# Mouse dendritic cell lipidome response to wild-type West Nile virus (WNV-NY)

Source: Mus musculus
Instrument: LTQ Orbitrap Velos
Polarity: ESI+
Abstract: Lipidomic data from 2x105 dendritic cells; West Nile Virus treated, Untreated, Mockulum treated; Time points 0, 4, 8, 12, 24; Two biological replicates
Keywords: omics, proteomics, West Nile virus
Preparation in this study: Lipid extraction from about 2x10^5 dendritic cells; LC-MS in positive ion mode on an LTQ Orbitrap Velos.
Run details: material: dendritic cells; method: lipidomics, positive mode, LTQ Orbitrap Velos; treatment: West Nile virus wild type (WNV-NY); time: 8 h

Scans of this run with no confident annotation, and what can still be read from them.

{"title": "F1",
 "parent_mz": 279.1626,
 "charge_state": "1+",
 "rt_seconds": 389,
 "peaks": [[95.086,20,"C7H11+"],[109.102,12,"C8H13+"],[123.118,10,"C9H15+"],[125.142,8],[149.025,44,"C8H5O3+"],[177.057,53,"C10H9O3+"],[191.072,74,"C11H11O3+ loss of C5H12O"],[205.139,7],[243.216,8],[247.135,33,"C15H19O3+ loss of CH4O"],[251.046,8],[261.151,81,"C16H21O3+ loss of H2O"],[261.224,17],[279.159,100,"precursor"]]}
Result: C16H23O4+; most likely C16H22O4 as [M+H]+. No structure assigned. (p = 0.72)

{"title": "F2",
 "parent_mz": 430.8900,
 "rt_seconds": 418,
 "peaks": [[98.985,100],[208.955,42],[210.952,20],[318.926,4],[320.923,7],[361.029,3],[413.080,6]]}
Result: Reads as inorganic or metal-containing ion. (p = 0.80)

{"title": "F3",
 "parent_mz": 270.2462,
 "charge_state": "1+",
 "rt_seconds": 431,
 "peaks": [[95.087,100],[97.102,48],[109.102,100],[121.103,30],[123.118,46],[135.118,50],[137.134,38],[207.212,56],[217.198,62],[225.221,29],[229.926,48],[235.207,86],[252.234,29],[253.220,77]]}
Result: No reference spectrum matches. Formula: undetermined. Fragments with one fitting formula: 137.134 C10H17+.

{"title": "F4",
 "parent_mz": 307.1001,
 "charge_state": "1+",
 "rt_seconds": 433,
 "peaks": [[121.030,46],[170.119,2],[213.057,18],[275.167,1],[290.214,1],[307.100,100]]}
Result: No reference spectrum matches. Ranked ion formulas (unconfirmed): C16H19O4S+, score 0.25.

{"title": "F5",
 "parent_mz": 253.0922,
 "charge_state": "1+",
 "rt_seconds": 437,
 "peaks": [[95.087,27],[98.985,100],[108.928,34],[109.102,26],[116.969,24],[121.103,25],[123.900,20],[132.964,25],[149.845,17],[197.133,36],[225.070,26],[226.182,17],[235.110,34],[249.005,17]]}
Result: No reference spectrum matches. Formula: undetermined. Fragments with one fitting formula: 121.103 C9H13+.

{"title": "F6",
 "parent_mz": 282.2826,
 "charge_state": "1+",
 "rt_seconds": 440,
 "peaks": [[95.087,9,"C7H11+"],[97.102,13,"C7H13+"],[100.077,7,"C5H10NO+"],[109.102,7,"C8H13+"],[111.118,10,"C8H15+"],[114.093,13,"C6H12NO+"],[128.108,7,"C7H14NO+"],[135.118,10,"C10H15+"],[139.113,5,"C9H15O+"],[142.124,6,"C8H16NO+"],[149.134,8,"C11H17+"],[247.245,28,"C18H31+ loss of H2O + NH3"],[265.255,29,"C18H33O+ loss of NH3"],[282.282,100,"precursor"]]}
Result: Probably FA 18:1 amide, C18H35NO, as [M+H]+. (p = 0.71)

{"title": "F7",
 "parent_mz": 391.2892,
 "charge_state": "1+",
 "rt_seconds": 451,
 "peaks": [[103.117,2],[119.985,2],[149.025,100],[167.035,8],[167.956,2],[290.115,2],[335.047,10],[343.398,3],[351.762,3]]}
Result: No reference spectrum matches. Ranked ion formulas (unconfirmed): C21H43O4S+, score 0.11.

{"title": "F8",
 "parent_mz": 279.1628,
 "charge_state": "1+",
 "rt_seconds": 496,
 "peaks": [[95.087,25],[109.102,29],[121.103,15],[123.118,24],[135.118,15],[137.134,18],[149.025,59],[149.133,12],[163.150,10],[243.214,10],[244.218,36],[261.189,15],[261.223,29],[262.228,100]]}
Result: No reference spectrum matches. Formula: undetermined. Fragments with one fitting formula: 163.150 C12H19+, 137.134 C10H17+, 135.118 C10H15+, 123.118 C9H15+, 121.103 C9H13+, 95.087 C7H11+.

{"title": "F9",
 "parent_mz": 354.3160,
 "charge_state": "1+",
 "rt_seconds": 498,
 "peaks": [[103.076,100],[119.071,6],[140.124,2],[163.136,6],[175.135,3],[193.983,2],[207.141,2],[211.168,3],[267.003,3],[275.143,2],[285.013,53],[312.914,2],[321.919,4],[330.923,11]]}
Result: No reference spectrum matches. Formula: undetermined. Fragments with one fitting formula: 119.071 C5H11O3+, 103.076 C5H11O2+.

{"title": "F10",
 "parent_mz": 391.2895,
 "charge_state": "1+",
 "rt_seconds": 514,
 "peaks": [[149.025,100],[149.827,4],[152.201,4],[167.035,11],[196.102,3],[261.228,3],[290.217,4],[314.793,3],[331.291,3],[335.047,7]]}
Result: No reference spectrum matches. Ranked ion formulas (unconfirmed): C21H43O4S+, score 0.12.

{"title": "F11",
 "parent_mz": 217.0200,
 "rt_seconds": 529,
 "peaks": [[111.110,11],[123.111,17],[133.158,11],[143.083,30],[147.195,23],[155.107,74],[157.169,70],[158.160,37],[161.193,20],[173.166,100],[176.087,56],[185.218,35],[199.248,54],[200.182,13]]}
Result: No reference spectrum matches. Formula: undetermined.

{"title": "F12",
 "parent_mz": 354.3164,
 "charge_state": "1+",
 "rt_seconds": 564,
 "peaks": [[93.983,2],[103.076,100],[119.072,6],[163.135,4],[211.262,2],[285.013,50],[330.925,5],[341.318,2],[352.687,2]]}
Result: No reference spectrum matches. Formula: undetermined. Fragments with one fitting formula: 119.072 C5H11O3+, 103.076 C5H11O2+.

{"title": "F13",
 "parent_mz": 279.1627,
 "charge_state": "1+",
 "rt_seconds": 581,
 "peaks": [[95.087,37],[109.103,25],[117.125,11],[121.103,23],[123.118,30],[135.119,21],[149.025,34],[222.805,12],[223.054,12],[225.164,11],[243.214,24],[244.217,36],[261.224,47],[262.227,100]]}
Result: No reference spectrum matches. Formula: undetermined. Fragments with one fitting formula: 135.119 C10H15+, 123.118 C9H15+, 121.103 C9H13+, 109.103 C8H13+, 95.087 C7H11+.

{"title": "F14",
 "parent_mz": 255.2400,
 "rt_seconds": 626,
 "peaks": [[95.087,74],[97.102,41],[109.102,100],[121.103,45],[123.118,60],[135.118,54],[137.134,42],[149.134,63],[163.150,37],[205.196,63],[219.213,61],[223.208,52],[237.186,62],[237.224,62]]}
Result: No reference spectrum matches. Formula: undetermined.

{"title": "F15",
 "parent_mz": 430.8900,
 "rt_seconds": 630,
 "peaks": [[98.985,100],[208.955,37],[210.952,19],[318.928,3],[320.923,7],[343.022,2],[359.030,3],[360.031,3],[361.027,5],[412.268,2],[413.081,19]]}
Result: Reads as inorganic or metal-containing ion. (p = 0.80)

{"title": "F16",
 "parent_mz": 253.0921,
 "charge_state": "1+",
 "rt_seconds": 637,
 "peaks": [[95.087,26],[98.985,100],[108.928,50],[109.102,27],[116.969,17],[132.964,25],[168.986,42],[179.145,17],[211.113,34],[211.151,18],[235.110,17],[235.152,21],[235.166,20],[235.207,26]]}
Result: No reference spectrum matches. Formula: undetermined. Fragments with one fitting formula: 109.102 C8H13+, 95.087 C7H11+.

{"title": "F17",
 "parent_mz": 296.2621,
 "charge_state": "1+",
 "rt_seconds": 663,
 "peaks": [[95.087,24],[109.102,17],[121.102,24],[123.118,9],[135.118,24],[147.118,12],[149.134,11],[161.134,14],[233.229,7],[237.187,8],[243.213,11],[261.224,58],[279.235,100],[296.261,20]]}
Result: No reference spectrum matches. Formula: undetermined. Fragments with one fitting formula: 95.087 C7H11+.

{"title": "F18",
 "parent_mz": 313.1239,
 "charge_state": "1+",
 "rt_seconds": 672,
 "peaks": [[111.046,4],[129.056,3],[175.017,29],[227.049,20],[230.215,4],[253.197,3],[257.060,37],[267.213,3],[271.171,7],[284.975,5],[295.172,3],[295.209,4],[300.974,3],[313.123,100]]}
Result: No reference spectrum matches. Formula: undetermined. Fragments with one fitting formula: 129.056 C6H9O3+, 111.046 C6H7O2+.

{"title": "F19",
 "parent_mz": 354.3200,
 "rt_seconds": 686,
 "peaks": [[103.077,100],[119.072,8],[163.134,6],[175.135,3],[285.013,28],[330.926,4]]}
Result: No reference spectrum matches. Formula: undetermined. Fragments with one fitting formula: 119.072 C5H11O3+, 103.077 C5H11O2+.

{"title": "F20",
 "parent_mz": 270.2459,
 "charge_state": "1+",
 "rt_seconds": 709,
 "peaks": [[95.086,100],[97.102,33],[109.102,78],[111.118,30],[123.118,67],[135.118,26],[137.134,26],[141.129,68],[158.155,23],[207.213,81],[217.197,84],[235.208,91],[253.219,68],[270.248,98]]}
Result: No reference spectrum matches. Formula: undetermined. Fragments with one fitting formula: 158.155 C9H20NO+, 141.129 C9H17O+, 137.134 C10H17+.

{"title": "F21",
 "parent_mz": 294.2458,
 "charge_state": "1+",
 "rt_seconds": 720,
 "peaks": [[107.087,11,"C8H11+"],[125.097,8,"C8H13O+"],[135.118,8,"C10H15+"],[151.113,28,"C10H15O+"],[153.092,8,"C9H13O2+"],[161.134,13,"C12H17+"],[170.119,30,"C9H16NO2+"],[179.145,9,"C12H19O+"],[231.213,10,"C17H27+ loss of CH5NO2"],[241.198,9,"C18H25+ loss of 2 H2O + NH3"],[249.224,10,"C17H29O+ loss of CH3NO"],[259.208,18,"C18H27O+ loss of H2O + NH3"],[277.219,100,"C18H29O2+ loss of NH3"],[294.245,29,"precursor"]]}
Result: Best ion formula, uncertain: C18H32NO2+. (p = 0.80)

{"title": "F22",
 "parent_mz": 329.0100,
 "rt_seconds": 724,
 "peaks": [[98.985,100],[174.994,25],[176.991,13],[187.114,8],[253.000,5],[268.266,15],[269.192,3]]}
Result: Reads as inorganic or metal-containing ion. This scan alone may not settle the call. (p = 0.78)

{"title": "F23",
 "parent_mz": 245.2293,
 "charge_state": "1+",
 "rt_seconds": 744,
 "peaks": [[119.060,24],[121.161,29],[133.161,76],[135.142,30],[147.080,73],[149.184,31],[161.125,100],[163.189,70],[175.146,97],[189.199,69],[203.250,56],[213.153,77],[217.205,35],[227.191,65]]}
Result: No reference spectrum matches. Formula: undetermined.

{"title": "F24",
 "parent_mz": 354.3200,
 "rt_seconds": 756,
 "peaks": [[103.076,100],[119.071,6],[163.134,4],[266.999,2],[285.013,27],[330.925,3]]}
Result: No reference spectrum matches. Formula: undetermined. Fragments with one fitting formula: 119.071 C5H11O3+, 103.076 C5H11O2+.

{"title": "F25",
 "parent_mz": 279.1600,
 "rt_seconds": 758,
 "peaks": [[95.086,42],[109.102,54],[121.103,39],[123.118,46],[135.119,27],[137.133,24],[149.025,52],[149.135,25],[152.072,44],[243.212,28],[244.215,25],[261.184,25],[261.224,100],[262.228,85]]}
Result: C16H23O4+; most likely C16H22O4 as [M+H]+. No structure assigned.

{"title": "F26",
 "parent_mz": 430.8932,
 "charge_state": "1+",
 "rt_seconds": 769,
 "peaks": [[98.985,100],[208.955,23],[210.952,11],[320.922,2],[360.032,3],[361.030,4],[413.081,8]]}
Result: Reads as inorganic or metal-containing ion. (p = 0.80)

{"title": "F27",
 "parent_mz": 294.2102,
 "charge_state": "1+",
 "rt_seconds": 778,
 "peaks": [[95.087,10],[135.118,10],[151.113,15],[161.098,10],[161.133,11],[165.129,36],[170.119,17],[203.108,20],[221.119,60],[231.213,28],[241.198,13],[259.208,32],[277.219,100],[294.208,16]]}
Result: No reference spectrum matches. Formula: undetermined.

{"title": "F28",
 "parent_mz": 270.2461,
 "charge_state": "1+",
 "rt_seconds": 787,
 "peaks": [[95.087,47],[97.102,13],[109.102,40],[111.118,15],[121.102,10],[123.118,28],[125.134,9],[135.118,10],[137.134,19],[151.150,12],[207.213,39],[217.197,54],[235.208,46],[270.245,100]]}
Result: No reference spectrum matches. Formula: undetermined. Fragments with one fitting formula: 151.150 C11H19+, 137.134 C10H17+, 125.134 C9H17+, 123.118 C9H15+, 111.118 C8H15+.

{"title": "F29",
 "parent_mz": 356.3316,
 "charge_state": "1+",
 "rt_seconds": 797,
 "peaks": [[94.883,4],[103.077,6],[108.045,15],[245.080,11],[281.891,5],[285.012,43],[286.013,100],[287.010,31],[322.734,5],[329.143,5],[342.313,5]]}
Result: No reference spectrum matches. Formula: undetermined. Fragments with one fitting formula: 108.045 C6H6NO+, 103.077 C5H11O2+.
